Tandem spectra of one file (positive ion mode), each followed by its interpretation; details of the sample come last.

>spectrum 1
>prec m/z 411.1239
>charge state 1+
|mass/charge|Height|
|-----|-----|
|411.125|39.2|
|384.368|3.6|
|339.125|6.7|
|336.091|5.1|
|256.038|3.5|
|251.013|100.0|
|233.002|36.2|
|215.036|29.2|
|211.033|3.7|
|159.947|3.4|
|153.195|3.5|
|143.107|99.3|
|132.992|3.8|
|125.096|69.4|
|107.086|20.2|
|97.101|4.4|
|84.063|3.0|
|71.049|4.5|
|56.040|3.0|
C17H24NaO10+; most likely C17H24O10 as [M+Na]+. No structure assigned. This scan alone may not settle the call. Confidence 0.70. RT = 50 s.
Assigned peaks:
  71.049 = C4H7O+
  97.101 = C7H13+
  107.086 = C8H11+
  125.096 = C8H13O+
  143.107 = C8H15O2+
  411.125 = precursor
Candidates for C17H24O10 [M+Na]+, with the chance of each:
  0.04 COc1cc(OC)c(CCC(=O)O)c(OC2OC(CO)C(O)C(O)C2O)c1
  0.03 Verbenalin, COC(=O)C1=COC(OC2OC(CO)C(O)C(O)C2O)C2C(C)CC(=O)C12
  0.03 Geniposide, COC(=O)C1=COC(OC2OC(CO)C(O)C(O)C2O)C2C(CO)=CCC12
  0.90 something else

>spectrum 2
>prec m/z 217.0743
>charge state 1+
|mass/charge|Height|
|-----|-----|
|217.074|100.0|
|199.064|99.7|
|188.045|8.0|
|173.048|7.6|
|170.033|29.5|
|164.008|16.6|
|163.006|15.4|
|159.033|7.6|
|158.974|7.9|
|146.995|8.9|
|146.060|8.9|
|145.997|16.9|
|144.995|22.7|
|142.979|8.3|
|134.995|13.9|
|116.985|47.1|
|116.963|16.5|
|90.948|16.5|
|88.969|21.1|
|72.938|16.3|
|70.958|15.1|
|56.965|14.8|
Probably not a sample metabolite as such: calcium adduct ion, CaC9H16NONa+. Confidence 0.58. RT = 50 s

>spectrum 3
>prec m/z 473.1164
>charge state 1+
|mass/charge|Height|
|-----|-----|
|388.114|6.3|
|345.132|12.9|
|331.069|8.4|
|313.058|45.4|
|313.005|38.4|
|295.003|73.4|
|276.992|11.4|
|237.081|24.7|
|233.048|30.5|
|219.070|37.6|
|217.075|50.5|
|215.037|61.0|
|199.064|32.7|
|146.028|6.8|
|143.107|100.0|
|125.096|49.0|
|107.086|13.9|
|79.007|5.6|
Small ions: 143.107 C8H15O2+, 125.096 C8H13O+, 107.086 C8H11+. No confident formula. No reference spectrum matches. RT = 53 s

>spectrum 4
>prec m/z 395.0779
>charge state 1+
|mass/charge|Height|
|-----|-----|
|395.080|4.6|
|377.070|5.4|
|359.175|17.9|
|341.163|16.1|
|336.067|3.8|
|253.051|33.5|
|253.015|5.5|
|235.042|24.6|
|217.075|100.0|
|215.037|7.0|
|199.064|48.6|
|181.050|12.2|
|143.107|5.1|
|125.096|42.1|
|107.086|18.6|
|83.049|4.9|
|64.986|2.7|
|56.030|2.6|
Small ions: 143.107 C8H15O2+, 125.096 C8H13O+, 107.086 C8H11+. Tentative formulas, best first: C16H22NaO6P2+ (score 0.11, explains 83%); C12H20N4O7PS+ (score 0.08, explains 83%). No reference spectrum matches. RT = 51 s

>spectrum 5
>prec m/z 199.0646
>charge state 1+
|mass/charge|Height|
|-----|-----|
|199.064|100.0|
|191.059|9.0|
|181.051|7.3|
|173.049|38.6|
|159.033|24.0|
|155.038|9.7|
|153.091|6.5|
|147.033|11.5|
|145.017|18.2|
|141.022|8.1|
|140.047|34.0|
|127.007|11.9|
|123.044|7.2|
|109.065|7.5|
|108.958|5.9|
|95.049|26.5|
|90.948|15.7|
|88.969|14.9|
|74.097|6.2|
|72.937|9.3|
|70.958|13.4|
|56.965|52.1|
Small ions: 123.044 C7H7O2+, 109.065 C7H9O+, 95.049 C6H7O+. No confident formula. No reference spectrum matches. RT = 53 s

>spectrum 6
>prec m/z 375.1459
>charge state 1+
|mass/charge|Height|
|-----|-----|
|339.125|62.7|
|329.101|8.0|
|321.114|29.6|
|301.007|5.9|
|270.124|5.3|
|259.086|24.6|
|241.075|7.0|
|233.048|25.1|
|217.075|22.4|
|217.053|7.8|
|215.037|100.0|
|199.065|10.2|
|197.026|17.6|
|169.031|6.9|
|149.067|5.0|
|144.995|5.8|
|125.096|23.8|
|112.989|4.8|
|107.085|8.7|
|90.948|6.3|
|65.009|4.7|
Neutral losses: 2 H2O to 339.125, 3 H2O to 321.114. Small ions: 125.096 C8H13O+, 107.085 C8H11+. No confident formula. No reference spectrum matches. RT = 53 s

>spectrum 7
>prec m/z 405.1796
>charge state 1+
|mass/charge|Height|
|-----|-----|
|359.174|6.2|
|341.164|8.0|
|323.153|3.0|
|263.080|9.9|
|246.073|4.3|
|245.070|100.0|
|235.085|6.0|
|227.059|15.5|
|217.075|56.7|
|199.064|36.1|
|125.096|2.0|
Tentative formulas, best first: C16H29N4O6S+ (score 0.32, explains 100%). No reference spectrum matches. RT = 52 s

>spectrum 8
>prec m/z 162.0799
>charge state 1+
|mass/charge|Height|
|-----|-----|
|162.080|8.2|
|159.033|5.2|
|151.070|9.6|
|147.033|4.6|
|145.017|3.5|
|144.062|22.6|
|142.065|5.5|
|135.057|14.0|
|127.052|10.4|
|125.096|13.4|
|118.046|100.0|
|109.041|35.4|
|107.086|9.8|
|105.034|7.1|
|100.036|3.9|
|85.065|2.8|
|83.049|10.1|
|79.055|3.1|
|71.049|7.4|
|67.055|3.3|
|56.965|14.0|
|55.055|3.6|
No confident formula. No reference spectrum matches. RT = 54 s

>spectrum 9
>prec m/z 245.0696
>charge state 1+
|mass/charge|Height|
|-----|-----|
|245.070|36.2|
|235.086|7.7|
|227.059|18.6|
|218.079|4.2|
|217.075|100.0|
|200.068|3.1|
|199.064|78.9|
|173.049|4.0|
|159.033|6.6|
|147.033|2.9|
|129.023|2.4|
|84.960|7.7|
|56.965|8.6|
Likely metal adduct ion. Confidence 0.85. RT = 57 s

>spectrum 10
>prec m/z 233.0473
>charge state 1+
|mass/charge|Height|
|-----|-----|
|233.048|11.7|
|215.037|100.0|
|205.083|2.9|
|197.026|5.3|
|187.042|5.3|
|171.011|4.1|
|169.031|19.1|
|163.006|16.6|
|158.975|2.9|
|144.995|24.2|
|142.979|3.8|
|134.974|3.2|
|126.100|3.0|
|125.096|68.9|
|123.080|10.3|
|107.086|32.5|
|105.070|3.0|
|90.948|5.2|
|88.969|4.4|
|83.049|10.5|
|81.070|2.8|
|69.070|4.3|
Probably not a sample metabolite as such: iron adduct ion, FeC8H17O4+. Confidence 0.74. RT = 51 s

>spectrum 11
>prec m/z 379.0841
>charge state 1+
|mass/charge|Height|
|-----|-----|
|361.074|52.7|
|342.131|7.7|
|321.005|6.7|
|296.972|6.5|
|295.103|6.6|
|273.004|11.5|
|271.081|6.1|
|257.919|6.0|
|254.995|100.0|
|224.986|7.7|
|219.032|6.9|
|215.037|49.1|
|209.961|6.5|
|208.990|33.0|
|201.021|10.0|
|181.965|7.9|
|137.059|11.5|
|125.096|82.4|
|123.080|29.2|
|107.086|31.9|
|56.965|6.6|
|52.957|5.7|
Neutral losses: H2O to 361.074. Tentative formulas, best first: C18H19O7S+ (score 0.71, explains 82%). The first would be C18H18O7S as [M+H]+. Under C18H19O7S+: peaks explained: 361.074 C18H17O6S+, 271.081 C12H15O7+, 254.995 C10H7O6S+, 224.986 C9H5O5S+, 219.032 C8H11O5S+, 215.037 C9H11O4S+, 208.990 C9H5O4S+, 201.021 C8H9O4S+, 137.059 C8H9O2+, 125.096 C8H13O+, 123.080 C8H11O+, 107.086 C8H11+. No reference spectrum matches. RT = 50 s

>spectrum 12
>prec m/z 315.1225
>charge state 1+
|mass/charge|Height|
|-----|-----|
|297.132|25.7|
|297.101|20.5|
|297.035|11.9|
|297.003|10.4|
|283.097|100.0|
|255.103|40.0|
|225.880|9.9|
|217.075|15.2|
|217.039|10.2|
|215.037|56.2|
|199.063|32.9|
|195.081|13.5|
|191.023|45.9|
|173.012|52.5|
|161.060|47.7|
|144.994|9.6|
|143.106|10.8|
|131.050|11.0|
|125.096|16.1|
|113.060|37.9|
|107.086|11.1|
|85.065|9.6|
Best ion formula, uncertain: C18H19O5+. RT = 55 s

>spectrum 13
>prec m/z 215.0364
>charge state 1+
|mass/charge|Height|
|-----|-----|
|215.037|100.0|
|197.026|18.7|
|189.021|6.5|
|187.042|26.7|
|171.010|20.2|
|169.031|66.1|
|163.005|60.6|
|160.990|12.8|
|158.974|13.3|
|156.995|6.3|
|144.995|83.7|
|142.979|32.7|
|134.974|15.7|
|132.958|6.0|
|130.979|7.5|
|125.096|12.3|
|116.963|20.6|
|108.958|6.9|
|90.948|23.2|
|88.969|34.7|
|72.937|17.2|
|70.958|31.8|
Probably not a sample metabolite as such: iron adduct ion, FeC8H15O3+. Confidence 0.95. RT = 52 s

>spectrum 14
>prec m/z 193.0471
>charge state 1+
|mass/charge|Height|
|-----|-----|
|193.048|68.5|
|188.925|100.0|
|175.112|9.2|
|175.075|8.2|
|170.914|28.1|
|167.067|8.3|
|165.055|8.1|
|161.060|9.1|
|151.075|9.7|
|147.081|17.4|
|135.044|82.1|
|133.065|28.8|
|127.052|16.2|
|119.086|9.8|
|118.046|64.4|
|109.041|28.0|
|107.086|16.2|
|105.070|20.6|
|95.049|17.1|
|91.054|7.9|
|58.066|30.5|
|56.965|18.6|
Best ion formula, uncertain: C8H10NaO4+. Some main peaks are unassigned, so the spectrum may be mixed. RT = 54 s

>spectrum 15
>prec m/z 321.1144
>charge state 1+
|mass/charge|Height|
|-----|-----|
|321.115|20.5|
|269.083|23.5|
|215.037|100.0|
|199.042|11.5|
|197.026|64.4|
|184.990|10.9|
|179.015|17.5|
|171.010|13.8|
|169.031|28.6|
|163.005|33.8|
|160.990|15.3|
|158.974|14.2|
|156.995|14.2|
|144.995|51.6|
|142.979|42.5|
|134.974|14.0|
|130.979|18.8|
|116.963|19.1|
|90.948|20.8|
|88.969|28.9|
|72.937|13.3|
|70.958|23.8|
Probably not a sample metabolite as such: iron adduct ion, FeC16H25O3+. Confidence 0.92. RT = 52 s

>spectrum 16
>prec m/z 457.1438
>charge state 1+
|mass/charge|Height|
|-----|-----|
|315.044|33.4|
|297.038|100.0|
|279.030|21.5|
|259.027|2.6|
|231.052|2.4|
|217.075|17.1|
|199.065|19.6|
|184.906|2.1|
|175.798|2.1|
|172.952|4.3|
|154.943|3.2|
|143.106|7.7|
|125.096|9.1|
Small ions: 125.096 C8H13O+. Tentative formulas, best first: C23H25N2O6S+ (score 0.11, explains 85%). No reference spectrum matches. RT = 53 s

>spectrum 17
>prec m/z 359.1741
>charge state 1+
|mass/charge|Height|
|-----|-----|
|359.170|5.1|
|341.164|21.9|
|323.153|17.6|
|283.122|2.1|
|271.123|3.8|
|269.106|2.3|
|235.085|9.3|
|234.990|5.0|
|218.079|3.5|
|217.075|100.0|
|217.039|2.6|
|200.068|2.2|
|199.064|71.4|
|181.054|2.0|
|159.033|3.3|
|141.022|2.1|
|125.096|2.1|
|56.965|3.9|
Neutral losses: H2O to 341.164, 2 H2O to 323.153. Tentative formulas, best first: C14H33O6P2+ (score 0.64, explains 82%); C15H27N4O4S+ (score 0.23, explains 81%). The first would be C14H32O6P2 as [M+H]+. Under C14H33O6P2+: main product ions: 341.164 C14H31O5P2+, 323.153 C14H29O4P2+, 235.085 C6H21O5P2+, 217.075 C6H19O4P2+, 199.064 C6H17O3P2+. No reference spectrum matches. RT = 51 s

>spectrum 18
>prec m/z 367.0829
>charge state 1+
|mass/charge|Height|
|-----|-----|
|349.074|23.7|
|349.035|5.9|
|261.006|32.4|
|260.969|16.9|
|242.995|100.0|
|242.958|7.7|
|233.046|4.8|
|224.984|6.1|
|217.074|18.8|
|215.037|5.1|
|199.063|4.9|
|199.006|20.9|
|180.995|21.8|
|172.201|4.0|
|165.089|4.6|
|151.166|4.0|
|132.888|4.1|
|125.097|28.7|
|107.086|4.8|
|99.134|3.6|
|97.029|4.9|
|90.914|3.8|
Neutral losses: H2O to 349.074. Small ions: 125.097 C8H13O+. No confident formula. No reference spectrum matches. RT = 55 s

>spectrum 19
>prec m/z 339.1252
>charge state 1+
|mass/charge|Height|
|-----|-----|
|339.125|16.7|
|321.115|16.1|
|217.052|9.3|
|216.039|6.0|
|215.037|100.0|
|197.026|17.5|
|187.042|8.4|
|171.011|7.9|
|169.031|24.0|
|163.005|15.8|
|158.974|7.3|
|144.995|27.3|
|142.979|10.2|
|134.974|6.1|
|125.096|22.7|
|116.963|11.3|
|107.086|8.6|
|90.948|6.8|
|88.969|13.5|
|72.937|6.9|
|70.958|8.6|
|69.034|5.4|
Probably not a sample metabolite as such: iron adduct ion, FeC16H27O4+. Confidence 0.82. RT = 51 s

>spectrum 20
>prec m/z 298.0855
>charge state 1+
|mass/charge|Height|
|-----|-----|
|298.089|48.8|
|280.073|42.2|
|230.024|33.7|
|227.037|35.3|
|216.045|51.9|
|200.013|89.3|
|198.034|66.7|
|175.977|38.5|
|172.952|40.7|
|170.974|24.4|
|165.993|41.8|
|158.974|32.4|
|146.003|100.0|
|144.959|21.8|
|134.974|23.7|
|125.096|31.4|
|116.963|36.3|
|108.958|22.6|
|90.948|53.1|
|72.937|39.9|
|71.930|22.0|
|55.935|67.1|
Probably not a sample metabolite as such: iron adduct ion, FeC12H19N4Na+. Confidence 0.91. RT = 52 s

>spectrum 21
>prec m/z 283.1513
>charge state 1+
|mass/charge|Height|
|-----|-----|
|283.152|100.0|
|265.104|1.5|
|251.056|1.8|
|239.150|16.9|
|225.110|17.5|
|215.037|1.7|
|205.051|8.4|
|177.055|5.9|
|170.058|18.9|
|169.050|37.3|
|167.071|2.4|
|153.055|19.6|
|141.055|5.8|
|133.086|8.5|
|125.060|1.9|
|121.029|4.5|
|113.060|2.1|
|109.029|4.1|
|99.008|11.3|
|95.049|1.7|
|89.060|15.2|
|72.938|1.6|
Best ion formula, uncertain: C13H24NaO5+. The call may need more than this one scan. RT = 57 s

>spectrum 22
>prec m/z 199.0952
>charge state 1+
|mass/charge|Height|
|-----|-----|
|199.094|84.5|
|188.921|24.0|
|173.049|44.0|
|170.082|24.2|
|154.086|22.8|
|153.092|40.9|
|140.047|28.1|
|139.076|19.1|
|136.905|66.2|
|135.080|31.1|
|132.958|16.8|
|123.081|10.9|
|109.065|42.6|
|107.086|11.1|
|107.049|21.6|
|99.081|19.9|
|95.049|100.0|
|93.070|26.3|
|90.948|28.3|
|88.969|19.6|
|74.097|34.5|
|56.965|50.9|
Neutral losses: CH2O2 + H2O to 135.080. Small ions: 170.082 C8H12NO3+, 123.081 C8H11O+, 109.065 C7H9O+, 107.086 C8H11+, 107.049 C7H7O+, 99.081 C6H11O+, 95.049 C6H7O+, 93.070 C7H9+. No confident formula. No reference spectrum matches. RT = 58 s

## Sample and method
Instrument: Q Exactive
This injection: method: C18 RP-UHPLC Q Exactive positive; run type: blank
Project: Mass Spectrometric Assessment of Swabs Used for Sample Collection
Keywords: Swab, metabolomics, GNPS, feces
Accession: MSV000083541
